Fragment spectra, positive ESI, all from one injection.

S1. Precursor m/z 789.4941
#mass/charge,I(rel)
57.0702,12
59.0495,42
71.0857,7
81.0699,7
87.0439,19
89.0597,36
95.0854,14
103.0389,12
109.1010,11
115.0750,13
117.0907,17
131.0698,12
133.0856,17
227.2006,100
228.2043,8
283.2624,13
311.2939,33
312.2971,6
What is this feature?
By mass alone: 89.0597 C4H9O2+, 87.0439 C4H7O2+, 59.0495 C3H7O+. Often a marker: 89.0597 (polyethylene glycol unit); isomers are possible. tR 523 s.

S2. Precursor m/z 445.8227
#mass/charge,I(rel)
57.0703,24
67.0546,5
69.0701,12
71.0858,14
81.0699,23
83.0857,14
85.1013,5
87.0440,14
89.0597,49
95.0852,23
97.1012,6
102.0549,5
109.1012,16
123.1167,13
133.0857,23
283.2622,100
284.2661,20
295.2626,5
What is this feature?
By mass alone: 95.0852 C7H11+, 89.0597 C4H9O2+, 57.0703 C4H9+. Often a marker: 89.0597 (polyethylene glycol unit); isomers are possible. tR 469 s.

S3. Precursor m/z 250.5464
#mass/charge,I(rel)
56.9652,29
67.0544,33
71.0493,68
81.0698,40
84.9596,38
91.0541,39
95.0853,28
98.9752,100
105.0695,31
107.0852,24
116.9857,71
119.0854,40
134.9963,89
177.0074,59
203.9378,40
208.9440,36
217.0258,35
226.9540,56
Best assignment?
Not annotated. tR 268 s.

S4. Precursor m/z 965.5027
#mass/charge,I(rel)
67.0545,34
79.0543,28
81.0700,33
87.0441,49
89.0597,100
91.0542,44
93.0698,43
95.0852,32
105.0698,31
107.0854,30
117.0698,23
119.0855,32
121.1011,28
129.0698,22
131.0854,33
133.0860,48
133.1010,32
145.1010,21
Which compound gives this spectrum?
By mass alone: 91.0542 C7H7+, 89.0597 C4H9O2+, 87.0441 C4H7O2+. Often a marker: 91.0542 (benzyl or tropylium), 89.0597 (polyethylene glycol unit); isomers are possible. tR 448 s.

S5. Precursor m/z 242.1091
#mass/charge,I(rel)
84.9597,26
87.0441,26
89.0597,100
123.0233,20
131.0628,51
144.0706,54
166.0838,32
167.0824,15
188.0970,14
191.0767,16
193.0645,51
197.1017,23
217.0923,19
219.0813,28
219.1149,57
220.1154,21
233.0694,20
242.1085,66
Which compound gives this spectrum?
Not annotated. tR 161 s.

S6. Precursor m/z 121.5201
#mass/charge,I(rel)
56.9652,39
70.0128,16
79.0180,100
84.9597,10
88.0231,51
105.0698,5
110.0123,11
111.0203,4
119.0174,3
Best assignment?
No annotation. tR 120 s.

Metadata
Organism: Homo sapiens
Acquired on: Q Exactive
Study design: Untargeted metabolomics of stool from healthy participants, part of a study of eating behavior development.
Material: stool
Clinical group: healthy
Method: C18 RP-UHPLC, Q Exactive, positive mode
Extract: ethanol-water (9:1)
Title: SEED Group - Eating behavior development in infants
